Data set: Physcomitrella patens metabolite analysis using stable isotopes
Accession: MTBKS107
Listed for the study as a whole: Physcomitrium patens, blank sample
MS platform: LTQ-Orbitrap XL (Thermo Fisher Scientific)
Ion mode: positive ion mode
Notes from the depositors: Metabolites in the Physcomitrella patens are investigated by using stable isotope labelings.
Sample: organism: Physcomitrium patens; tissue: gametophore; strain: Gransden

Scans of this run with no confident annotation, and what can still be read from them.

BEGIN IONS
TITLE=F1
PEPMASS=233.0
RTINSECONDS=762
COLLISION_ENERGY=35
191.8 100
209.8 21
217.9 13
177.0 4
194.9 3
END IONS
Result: Reads as inorganic or metal-containing ion. Confidence 0.65.

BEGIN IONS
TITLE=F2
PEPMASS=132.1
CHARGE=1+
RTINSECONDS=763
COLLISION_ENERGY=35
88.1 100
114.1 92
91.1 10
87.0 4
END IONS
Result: The ion is C6H14NO2+.

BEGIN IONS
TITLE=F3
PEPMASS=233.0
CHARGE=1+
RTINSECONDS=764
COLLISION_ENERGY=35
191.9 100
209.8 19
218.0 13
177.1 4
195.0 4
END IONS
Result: Reads as inorganic or metal-containing ion. This scan alone may not settle the call. Confidence 0.78.

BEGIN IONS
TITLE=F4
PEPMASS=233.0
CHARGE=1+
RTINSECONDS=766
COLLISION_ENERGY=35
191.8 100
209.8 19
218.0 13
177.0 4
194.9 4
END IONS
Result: Reads as inorganic or metal-containing ion. Confidence 0.65.

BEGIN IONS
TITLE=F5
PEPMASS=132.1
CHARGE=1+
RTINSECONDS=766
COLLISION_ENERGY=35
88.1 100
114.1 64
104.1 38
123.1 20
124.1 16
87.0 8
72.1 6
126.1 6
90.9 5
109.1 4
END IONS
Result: Best ion formula, uncertain: C6H14NO2+.

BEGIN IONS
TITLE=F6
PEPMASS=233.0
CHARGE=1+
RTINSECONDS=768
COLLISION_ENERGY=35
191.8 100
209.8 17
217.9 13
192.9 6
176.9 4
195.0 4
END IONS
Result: Reads as inorganic or metal-containing ion. This scan alone may not settle the call. Confidence 0.78.

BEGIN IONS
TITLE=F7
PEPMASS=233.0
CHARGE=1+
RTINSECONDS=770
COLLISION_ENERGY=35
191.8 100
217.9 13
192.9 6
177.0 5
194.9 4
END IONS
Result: Reads as inorganic or metal-containing ion. Confidence 0.80.

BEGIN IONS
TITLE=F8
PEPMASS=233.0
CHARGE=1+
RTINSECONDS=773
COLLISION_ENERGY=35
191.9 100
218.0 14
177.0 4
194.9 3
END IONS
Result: Reads as inorganic or metal-containing ion. This scan alone may not settle the call. Confidence 0.78.

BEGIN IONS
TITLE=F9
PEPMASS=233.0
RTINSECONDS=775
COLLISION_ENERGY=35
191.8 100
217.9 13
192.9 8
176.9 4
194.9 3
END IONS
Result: Reads as inorganic or metal-containing ion. This scan alone may not settle the call. Confidence 0.78.

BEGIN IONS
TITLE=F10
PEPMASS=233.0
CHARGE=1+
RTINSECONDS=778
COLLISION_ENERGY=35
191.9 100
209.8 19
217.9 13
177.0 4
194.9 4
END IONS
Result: Reads as inorganic or metal-containing ion. This scan alone may not settle the call. Confidence 0.78.

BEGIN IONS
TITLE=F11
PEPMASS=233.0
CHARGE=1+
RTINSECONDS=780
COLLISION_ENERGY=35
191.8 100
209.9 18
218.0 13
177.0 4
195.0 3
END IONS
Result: Reads as inorganic or metal-containing ion. This scan alone may not settle the call. Confidence 0.78.

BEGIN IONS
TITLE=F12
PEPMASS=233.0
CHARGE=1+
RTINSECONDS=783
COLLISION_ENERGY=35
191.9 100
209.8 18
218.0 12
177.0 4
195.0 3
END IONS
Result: Reads as inorganic or metal-containing ion. Confidence 0.65.

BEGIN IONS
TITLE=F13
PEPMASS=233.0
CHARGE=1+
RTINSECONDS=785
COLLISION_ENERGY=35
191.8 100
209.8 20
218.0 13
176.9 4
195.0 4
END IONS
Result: Reads as inorganic or metal-containing ion. Confidence 0.65.

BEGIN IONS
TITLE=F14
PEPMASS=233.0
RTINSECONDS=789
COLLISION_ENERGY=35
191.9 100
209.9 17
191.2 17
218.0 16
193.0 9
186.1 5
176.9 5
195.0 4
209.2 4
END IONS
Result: Reads as inorganic or metal-containing ion. This scan alone may not settle the call. Confidence 0.78.

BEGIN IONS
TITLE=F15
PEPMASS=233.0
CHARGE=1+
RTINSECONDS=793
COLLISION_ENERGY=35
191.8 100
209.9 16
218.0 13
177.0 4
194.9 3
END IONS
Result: Reads as inorganic or metal-containing ion. Confidence 0.80.

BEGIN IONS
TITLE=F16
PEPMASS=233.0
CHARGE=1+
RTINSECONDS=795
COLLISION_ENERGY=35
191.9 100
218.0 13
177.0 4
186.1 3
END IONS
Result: Reads as inorganic or metal-containing ion. This scan alone may not settle the call. Confidence 0.78.

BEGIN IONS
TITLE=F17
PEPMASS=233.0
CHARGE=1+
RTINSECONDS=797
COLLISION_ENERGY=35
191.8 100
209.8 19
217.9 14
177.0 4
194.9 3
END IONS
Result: Reads as inorganic or metal-containing ion. This scan alone may not settle the call. Confidence 0.78.

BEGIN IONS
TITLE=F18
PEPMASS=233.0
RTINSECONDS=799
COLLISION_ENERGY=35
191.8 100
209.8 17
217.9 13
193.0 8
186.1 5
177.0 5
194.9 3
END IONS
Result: Reads as inorganic or metal-containing ion. This scan alone may not settle the call. Confidence 0.78.

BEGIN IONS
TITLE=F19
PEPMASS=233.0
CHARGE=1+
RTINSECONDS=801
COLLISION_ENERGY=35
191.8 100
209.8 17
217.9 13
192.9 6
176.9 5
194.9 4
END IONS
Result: Reads as inorganic or metal-containing ion. This scan alone may not settle the call. Confidence 0.78.

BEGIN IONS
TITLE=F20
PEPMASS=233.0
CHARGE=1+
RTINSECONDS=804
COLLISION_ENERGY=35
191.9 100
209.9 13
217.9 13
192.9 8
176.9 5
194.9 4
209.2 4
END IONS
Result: Reads as inorganic or metal-containing ion. This scan alone may not settle the call. Confidence 0.78.

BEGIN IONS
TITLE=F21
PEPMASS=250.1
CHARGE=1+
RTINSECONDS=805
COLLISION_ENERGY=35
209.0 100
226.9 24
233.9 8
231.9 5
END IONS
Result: Reads as inorganic or metal-containing ion. This scan alone may not settle the call. Confidence 0.78.

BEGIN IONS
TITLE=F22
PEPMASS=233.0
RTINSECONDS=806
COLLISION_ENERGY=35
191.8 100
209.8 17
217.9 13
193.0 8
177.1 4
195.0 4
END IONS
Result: Reads as inorganic or metal-containing ion. Confidence 0.80.

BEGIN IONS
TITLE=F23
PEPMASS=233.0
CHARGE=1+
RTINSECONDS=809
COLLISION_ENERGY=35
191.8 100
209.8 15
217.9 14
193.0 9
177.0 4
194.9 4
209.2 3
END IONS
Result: Reads as inorganic or metal-containing ion. This scan alone may not settle the call. Confidence 0.78.

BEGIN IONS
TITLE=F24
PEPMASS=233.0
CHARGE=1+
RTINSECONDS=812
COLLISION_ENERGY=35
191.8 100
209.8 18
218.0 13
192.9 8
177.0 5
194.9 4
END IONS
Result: Reads as inorganic or metal-containing ion. This scan alone may not settle the call. Confidence 0.78.

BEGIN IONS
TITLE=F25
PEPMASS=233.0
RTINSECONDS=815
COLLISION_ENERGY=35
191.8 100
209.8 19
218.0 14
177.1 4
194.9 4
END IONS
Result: Reads as inorganic or metal-containing ion. Confidence 0.65.

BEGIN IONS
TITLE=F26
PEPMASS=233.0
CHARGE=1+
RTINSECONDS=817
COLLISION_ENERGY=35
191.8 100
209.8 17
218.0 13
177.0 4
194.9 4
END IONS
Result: Reads as inorganic or metal-containing ion. This scan alone may not settle the call. Confidence 0.78.

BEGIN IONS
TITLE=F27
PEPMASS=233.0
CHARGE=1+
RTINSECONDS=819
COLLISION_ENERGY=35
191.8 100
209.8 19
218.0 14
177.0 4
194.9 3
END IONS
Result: Reads as inorganic or metal-containing ion. Confidence 0.65.

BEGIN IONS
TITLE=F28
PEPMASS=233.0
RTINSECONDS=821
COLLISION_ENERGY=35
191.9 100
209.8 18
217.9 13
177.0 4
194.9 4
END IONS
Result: Reads as inorganic or metal-containing ion. Confidence 0.80.

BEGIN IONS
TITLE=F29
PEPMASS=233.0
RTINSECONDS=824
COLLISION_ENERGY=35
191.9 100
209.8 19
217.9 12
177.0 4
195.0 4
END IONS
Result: Reads as inorganic or metal-containing ion. This scan alone may not settle the call. Confidence 0.78.

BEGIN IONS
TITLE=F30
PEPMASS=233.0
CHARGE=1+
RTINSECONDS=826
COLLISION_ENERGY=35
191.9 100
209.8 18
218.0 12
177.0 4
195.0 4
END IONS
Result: Reads as inorganic or metal-containing ion. Confidence 0.80.

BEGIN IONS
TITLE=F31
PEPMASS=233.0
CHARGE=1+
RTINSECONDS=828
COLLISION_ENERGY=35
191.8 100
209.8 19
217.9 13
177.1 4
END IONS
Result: Reads as inorganic or metal-containing ion. This scan alone may not settle the call. Confidence 0.78.

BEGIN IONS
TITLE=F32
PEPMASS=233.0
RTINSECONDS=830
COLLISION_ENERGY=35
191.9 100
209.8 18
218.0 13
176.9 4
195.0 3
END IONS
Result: Reads as inorganic or metal-containing ion. Confidence 0.80.

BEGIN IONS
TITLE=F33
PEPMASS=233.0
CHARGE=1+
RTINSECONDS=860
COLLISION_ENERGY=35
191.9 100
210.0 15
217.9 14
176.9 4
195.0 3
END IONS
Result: Reads as inorganic or metal-containing ion. This scan alone may not settle the call. Confidence 0.78.

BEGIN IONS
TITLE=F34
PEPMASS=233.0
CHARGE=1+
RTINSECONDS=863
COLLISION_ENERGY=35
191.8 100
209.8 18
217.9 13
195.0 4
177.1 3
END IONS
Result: Reads as inorganic or metal-containing ion. This scan alone may not settle the call. Confidence 0.78.
